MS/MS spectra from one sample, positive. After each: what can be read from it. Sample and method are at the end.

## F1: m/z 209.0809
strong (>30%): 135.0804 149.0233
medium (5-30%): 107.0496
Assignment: Ion C11H13O4+, likely [M+H]+ of C11H12O4; structure open. (p = 0.79) The spectrum may be mixed. RT = 3.9 min Collision energy 30.
Fragment ions: 107.0496 C7H7O+ | 135.0804 C9H11O+ loss of C2H2O3 | 149.0233 C8H5O3+ loss of C3H8O

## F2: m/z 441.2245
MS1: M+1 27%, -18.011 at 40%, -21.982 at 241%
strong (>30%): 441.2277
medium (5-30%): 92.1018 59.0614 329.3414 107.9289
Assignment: Composition C24H34NaO6+; not identified further. This ion alone may not settle the call. RT = 3.9 min Collision energy 30.

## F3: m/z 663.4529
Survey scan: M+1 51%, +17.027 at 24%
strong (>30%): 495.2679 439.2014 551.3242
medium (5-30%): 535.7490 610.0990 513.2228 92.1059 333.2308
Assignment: Composition C42H64O4P+; not identified further. This scan alone may not settle the call. RT = 3.9 min Collision energy 30.

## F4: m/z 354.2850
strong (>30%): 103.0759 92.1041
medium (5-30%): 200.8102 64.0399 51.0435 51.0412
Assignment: Tentative composition C17H40NO6+. This scan alone may not settle the call. (p = 0.69). RT = 3.8 min Collision energy 30.
Possible structures for C17H36O6 [M+NH4]+ (probability): CCCCCCOCCOCCOCCOCCOCCOC (14%) | other (86%)
Fragment ions: 103.0759 C5H11O2+

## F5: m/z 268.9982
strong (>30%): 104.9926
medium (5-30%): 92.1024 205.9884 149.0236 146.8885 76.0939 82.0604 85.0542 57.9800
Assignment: Reads as salt cluster ion (C6H9O6Na4+). This scan alone may not settle the call. (p = 0.95) The spectrum may be mixed. RT = 3.9 min Collision energy 30.

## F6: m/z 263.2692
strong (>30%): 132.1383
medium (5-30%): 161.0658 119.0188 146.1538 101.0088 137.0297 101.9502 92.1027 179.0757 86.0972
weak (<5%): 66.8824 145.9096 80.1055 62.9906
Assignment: Tentative composition C14H35N2O2+. (p = 0.83) The spectrum may be mixed. RT = 3.8 min Collision energy 30.
Fragment ions: 86.0972 C5H12N+ | 132.1383 C7H18NO+ | 146.1538 C8H20NO+

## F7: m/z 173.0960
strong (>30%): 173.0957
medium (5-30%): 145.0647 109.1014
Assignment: Composition C12H13O+; not identified further. This scan alone may not settle the call. (p = 0.95) The spectrum may be mixed. RT = 3.9 min Collision energy 30.
Possible structures (probability): Precocene I, COc1ccc2c(c1)OC(C)(C)C=C2 as [M+H-H2O]+ (19%) | 5,6,7,8-tetrahydro-2H-cyclobuta[a]naphthalen-1-one, O=C1Cc2ccc3c(c21)CCCC3 as [M+H]+ (5%) | 3,5,6,7-tetrahydro-s-indacen-1-ol, OC1=CCc2cc3c(cc21)CCC3 as [M+H]+ (4%) | other (72%)
Fragment ions: 145.0647 C10H9O+ loss of C2H4 | 173.0957 C12H13O+ precursor

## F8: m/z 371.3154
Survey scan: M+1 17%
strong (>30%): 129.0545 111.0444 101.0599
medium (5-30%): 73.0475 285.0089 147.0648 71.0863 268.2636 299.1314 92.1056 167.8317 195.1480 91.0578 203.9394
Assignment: Composition C22H43O4+; not identified further. This scan alone may not settle the call. (p = 0.94). RT = 3.8 min Collision energy 30.
Fragment ions: 71.0863 C5H11+ | 101.0599 C5H9O2+ | 111.0444 C6H7O2+ | 129.0545 C6H9O3+ | 147.0648 C6H11O4+

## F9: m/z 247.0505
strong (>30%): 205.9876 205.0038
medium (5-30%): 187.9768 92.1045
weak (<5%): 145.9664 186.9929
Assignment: Reads as inorganic or metal-containing ion. (p = 0.80). RT = 3.8 min Collision energy 30.

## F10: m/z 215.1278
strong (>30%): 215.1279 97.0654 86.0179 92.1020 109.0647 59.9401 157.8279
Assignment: Tentative composition C11H19O4+. This scan alone may not settle the call. Much of the strong signal is not assigned to this ion. The spectrum may be mixed. RT = 3.8 min Collision energy 30.

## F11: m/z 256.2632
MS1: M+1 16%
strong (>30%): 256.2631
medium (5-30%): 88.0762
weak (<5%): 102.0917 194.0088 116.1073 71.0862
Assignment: Tentatively Palmitamide, CCCCCCCCCCCCCCCC(N)=O or a related isomer (C16H33NO, [M+H]+). (p = 0.52). RT = 3.9 min Collision energy 30.
Possible structures for C16H33NO [M+H]+ (probability): Palmitamide, CCCCCCCCCCCCCCCC(N)=O (18%) | 4-Dodecylmorpholine, CCCCCCCCCCCCN1CCOCC1 (4%) | other (78%)
Fragment ions: 71.0862 C5H11+ | 88.0762 C4H10NO+ | 102.0917 C5H12NO+ | 116.1073 C6H14NO+ | 256.2631 C16H34NO+ precursor

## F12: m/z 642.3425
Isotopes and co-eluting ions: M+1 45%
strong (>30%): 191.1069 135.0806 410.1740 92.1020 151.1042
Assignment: Ion C39H48NO7+, likely [M+NH4]+ of C39H44O7; structure open. (p = 0.81). RT = 3.8 min Collision energy 30.
Possible structures for C39H44O7 [M+NH4]+ (probability): CC(C)(c1ccc(OCC(O)COc2ccc(C(C)(C)c3ccc(OCC4CO4)cc3)cc2)cc1)c1ccc(OCC2CO2)cc1 (48%) | other (52%)
Fragment ions: 135.0806 C9H11O+ | 191.1069 C12H15O2+ | 410.1740 C24H26O6+•

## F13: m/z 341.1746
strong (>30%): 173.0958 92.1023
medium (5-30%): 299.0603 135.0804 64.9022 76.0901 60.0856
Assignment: Likely Bisphenol A diglycidyl ether, CC(C)(c1ccc(OCC2CO2)cc1)c1ccc(OCC2CO2)cc1 (C21H24O4, [M+H]+). (p = 0.83) The spectrum may be mixed. RT = 3.9 min Collision energy 30.
Possible structures (probability): Bisphenol A diglycidyl ether, CC(C)(c1ccc(OCC2CO2)cc1)c1ccc(OCC2CO2)cc1 as [M+H]+ (83%) | Bisphenol A (2,3-dihydroxypropyl) glycidyl ether, CC(C)(c1ccc(OCC(O)CO)cc1)c1ccc(OCC2CO2)cc1 as [M+H-H2O]+ (3%) | other (14%)
Fragment ions: 135.0804 C9H11O+ | 173.0958 C12H13O+

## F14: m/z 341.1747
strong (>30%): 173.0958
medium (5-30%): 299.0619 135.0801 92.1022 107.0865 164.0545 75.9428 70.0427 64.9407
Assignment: Likely Bisphenol A diglycidyl ether, CC(C)(c1ccc(OCC2CO2)cc1)c1ccc(OCC2CO2)cc1 (C21H24O4, [M+H]+). (p = 0.82) The spectrum may be mixed. RT = 3.8 min Collision energy 30.
Possible structures (probability): Bisphenol A diglycidyl ether, CC(C)(c1ccc(OCC2CO2)cc1)c1ccc(OCC2CO2)cc1 as [M+H]+ (82%) | Bisphenol A (2,3-dihydroxypropyl) glycidyl ether, CC(C)(c1ccc(OCC(O)CO)cc1)c1ccc(OCC2CO2)cc1 as [M+H-H2O]+ (3%) | other (15%)
Fragment ions: 107.0865 C8H11+ | 135.0801 C9H11O+ | 173.0958 C12H13O+

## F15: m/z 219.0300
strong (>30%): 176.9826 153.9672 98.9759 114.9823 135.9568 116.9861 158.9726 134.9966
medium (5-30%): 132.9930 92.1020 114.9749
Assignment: Reads as inorganic or metal-containing ion. (p = 0.80) The spectrum may be mixed. RT = 3.9 min Collision energy 30.

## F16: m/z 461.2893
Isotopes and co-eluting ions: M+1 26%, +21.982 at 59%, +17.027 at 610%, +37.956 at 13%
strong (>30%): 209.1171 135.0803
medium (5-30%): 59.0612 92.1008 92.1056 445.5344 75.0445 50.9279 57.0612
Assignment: [M+H]+ of C27H40O6; best candidate, uncertain: CC(C)OCC(O)COc1ccc(C(C)(C)c2ccc(OCC(O)COC(C)C)cc2)cc1. Class: Benzene and substituted derivatives. (p = 0.58). RT = 3.9 min Collision energy 30.
Possible structures for C27H40O6 [M+H]+ (probability): CC(C)OCC(O)COc1ccc(C(C)(C)c2ccc(OCC(O)COC(C)C)cc2)cc1 (58%) | other (42%)
Fragment ions: 75.0445 C3H7O2+ | 135.0803 C9H11O+ | 209.1171 C12H17O3+

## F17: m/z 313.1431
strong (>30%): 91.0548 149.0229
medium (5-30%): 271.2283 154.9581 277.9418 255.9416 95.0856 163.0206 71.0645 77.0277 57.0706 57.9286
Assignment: Likely Benzyl butyl phthalate, CCCCOC(=O)c1ccccc1C(=O)OCc1ccccc1 or a close isomer (C19H20O4, [M+H]+). This scan alone may not settle the call. (p = 0.84) The spectrum may be mixed. RT = 3.9 min Collision energy 30.
Possible structures for C19H20O4 [M+H]+ (probability): Benzyl butyl phthalate, CCCCOC(=O)c1ccccc1C(=O)OCc1ccccc1 (84%) | other (16%)
Fragment ions: 57.0706 C4H9+ | 91.0548 C7H7+ | 95.0856 C7H11+ | 149.0229 C8H5O3+

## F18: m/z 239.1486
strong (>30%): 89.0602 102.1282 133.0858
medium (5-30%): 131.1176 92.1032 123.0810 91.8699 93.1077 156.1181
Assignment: Likely pentaethylene glycol, OCCOCCOCCOCCOCCO (C10H22O6, [M+H]+). The spectrum may be mixed. RT = 3.9 min Collision energy 30.

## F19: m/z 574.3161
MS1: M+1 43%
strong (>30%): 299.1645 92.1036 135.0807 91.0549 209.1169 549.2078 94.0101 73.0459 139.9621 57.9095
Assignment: Tentative composition C35H44NO6+. This scan alone may not settle the call. Much of the strong signal is not assigned to this ion. RT = 4.0 min Collision energy 30.

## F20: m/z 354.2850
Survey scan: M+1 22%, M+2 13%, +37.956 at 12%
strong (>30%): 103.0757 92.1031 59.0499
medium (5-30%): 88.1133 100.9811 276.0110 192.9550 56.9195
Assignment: Tentative composition C17H40NO6+. This scan alone may not settle the call. (p = 0.79). RT = 3.9 min Collision energy 30.
Fragment ions: 59.0499 C3H7O+ | 103.0757 C5H11O2+

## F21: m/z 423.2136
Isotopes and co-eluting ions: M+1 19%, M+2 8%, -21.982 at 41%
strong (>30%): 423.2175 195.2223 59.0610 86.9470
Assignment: Composition C24H32NaO5+; not identified further. This ion alone may not settle the call. Much of the strong signal is not assigned to this ion. RT = 3.9 min Collision energy 30.

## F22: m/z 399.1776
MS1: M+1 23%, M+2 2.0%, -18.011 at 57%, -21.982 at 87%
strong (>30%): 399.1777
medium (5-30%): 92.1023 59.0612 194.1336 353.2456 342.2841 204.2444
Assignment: Composition C21H28NaO6+; not identified further. This ion alone may not settle the call. RT = 3.8 min Collision energy 30.

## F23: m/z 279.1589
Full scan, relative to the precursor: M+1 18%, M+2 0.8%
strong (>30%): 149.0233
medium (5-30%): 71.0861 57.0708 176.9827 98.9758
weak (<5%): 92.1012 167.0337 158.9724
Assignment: [M+H]+ of C16H22O4; best candidate, uncertain: MEHP, CCCCC(CC)COC(=O)c1ccccc1C(=O)O. Class: Benzene and substituted derivatives. (p = 0.55). RT = 3.9 min Collision energy 30.
Possible structures for C16H22O4 [M+H]+ (probability): MEHP, CCCCC(CC)COC(=O)c1ccccc1C(=O)O (55%) | Dibutyl phthalate, CCCCOC(=O)c1ccccc1C(=O)OCCCC (8%) | Octyl hydrogen phthalate, CCCCCCCCOC(=O)c1ccccc1C(=O)O (6%) | Diisobutyl phthalate, CC(C)COC(=O)c1ccccc1C(=O)OCC(C)C (4%) | other (27%)
Fragment ions: 57.0708 C4H9+ | 71.0861 C5H11+ | 149.0233 C8H5O3+ | 167.0337 C8H7O4+

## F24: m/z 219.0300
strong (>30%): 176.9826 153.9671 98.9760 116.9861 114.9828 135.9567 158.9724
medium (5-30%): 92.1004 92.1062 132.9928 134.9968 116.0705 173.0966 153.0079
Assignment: Reads as inorganic or metal-containing ion. (p = 0.80) The spectrum may be mixed. RT = 3.8 min Collision energy 30.

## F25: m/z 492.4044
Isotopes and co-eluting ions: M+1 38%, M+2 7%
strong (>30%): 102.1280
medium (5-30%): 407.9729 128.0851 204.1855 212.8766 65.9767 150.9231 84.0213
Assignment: Tentative composition C30H54NO4+. This scan alone may not settle the call. (p = 0.82). RT = 3.8 min Collision energy 30.
Fragment ions: 102.1280 C6H16N+

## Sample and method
Sample origin: Homo sapiens
MS platform: Thermo Q Exactive Orbitrap
Run details: extract: MeOH:MeCN:H2O (5:3:2); material: cultured CD34+-derived reticulocytes; method: lipidomics, positive mode
Data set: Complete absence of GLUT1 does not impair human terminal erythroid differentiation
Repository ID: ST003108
